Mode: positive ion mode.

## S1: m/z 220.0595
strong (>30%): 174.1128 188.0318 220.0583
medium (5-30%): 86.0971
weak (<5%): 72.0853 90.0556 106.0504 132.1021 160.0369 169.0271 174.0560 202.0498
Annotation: Tentative composition C9H11NNaO4+. Retention time: 9.6 min.

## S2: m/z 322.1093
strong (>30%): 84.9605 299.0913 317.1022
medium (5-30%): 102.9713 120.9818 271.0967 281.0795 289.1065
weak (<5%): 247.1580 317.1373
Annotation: Likely calcium adduct ion: CaC13H20N3O4+. Retention time: 9.6 min.

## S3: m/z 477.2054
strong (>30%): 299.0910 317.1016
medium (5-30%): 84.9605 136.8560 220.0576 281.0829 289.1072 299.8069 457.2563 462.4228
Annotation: Ranked ion formulas (unconfirmed): C25H34O7P+ (score 0.23, explains 66%). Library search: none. Retention time: 9.6 min.

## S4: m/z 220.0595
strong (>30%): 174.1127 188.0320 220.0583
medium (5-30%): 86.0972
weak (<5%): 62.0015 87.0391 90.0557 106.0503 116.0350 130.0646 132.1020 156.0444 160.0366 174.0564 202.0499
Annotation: Tentative composition C9H11NNaO4+. Retention time: 9.6 min.

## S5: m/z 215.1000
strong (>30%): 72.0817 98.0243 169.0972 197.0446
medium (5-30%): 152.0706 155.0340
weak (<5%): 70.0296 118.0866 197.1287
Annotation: Small ions: 72.0817 C4H10N+. Formula: undetermined. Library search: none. Retention time: 9.6 min.

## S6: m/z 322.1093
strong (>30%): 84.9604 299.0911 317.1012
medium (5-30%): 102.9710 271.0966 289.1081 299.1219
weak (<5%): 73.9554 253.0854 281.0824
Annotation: Likely calcium adduct ion: CaC13H20N3O4+. Retention time: 9.6 min.

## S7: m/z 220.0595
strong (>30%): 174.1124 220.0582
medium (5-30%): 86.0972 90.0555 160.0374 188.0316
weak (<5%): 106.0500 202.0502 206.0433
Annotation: Tentative composition C9H11NNaO4+. Retention time: 9.6 min.

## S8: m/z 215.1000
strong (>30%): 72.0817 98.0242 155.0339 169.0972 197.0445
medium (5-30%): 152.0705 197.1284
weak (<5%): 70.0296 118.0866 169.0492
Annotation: Small ions: 72.0817 C4H10N+. Formula: undetermined. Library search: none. Retention time: 9.6 min.

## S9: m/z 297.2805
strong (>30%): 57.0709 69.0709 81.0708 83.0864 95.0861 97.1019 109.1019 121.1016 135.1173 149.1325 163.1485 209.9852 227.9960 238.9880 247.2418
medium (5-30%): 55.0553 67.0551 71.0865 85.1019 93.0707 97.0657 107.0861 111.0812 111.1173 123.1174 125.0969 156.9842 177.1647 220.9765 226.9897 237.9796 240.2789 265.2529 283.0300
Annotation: The ion is C19H37O2+. Likely class: Fatty Acyls. Retention time: 9.6 min.
Annotated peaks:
  m/z 55.0553 C4H7+
  m/z 57.0709 C4H9+
  m/z 67.0551 C5H7+
  m/z 69.0709 C5H9+
  m/z 71.0865 C5H11+
  m/z 81.0708 C6H9+
  m/z 83.0864 C6H11+
  m/z 85.1019 C6H13+
  m/z 93.0707 C7H9+
  m/z 95.0861 C7H11+
  m/z 97.0657 C6H9O+
  m/z 97.1019 C7H13+
  m/z 107.0861 C8H11+
  m/z 109.1019 C8H13+
  m/z 111.0812 C7H11O+
  m/z 111.1173 C8H15+
  m/z 121.1016 C9H13+
  m/z 123.1174 C9H15+
  m/z 125.0969 C8H13O+
  m/z 135.1173 C10H15+
  m/z 149.1325 C11H17+
  m/z 163.1485 C12H19+
  m/z 247.2418 C18H31+
  m/z 265.2529 C18H33O+

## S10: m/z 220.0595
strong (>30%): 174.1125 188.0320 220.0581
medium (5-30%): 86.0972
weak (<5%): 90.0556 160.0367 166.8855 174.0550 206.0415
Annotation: Tentative composition C9H11NNaO4+. Retention time: 9.6 min.

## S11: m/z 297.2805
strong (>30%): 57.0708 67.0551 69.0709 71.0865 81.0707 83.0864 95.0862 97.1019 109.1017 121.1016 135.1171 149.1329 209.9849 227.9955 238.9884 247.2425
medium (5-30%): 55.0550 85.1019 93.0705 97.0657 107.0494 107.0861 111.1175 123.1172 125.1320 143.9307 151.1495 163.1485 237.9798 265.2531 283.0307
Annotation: A weak lead: FA 18:1 methyl ester, C19H36O2, [M+H]+. Retention time: 9.7 min.
Annotated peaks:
  m/z 55.0550 C4H7+
  m/z 57.0708 C4H9+
  m/z 67.0551 C5H7+
  m/z 69.0709 C5H9+
  m/z 71.0865 C5H11+
  m/z 81.0707 C6H9+
  m/z 83.0864 C6H11+
  m/z 85.1019 C6H13+
  m/z 93.0705 C7H9+
  m/z 95.0862 C7H11+
  m/z 97.0657 C6H9O+
  m/z 97.1019 C7H13+
  m/z 107.0861 C8H11+
  m/z 109.1017 C8H13+
  m/z 111.1175 C8H15+
  m/z 121.1016 C9H13+
  m/z 123.1172 C9H15+
  m/z 125.1320 C9H17+
  m/z 135.1171 C10H15+
  m/z 149.1329 C11H17+
  m/z 151.1495 C11H19+
  m/z 163.1485 C12H19+
  m/z 247.2425 C18H31+
  m/z 265.2531 C18H33O+

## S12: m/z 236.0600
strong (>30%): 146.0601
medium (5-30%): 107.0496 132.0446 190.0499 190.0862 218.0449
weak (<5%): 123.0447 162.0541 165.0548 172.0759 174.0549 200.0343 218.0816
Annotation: Likely calcium adduct ion: CaC10H14NO3+. Retention time: 9.7 min.

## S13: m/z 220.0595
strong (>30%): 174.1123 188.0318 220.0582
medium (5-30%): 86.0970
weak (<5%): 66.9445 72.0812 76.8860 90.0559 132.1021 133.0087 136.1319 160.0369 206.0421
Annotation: Tentative composition C9H11NNaO4+. Retention time: 9.7 min.

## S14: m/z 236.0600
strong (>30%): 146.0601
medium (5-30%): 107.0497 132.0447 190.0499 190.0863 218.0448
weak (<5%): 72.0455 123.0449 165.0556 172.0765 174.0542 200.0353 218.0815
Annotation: Likely calcium adduct ion: CaC10H14NO3+. Retention time: 9.7 min.

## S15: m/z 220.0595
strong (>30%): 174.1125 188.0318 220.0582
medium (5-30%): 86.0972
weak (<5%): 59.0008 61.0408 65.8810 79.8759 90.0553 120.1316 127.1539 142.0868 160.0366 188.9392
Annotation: Tentative composition C9H11NNaO4+. Retention time: 9.7 min.

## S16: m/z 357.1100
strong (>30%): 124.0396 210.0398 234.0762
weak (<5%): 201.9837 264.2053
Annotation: Ranked ion formulas (unconfirmed): C18H17N2O6+ (score 0.71, explains 80%). Top candidate: [M+H]+ of C18H16N2O6. If C18H17N2O6+: assigned ions: 234.0762 C12H12NO4+, 210.0398 C9H8NO5+, 124.0396 C6H6NO2+. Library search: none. Retention time: 9.7 min.

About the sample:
Organism or sample type: Streptomyces coelicolor
MS platform: Diones UltiMate 3000
Preparation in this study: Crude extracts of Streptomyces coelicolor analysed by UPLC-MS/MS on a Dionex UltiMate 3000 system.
Study: Streptomyces data August 2019
